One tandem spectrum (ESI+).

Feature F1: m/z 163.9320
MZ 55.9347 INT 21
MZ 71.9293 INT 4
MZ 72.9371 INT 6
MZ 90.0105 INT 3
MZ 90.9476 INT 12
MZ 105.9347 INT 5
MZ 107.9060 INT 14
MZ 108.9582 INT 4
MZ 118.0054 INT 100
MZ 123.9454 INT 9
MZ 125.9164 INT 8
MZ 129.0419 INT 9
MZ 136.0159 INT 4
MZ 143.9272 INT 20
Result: Reads as inorganic or metal-containing ion. Confidence 0.80. Observed at 365 s.

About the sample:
Organism or sample type: Homo sapiens
This injection: material: serum (reference material SRM 971); method: LC-MS/MS positive, data-dependent MS2 setting IE1
Study: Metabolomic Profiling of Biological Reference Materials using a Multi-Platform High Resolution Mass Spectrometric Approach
Tags: Metabolomics, Biofluid
Accession: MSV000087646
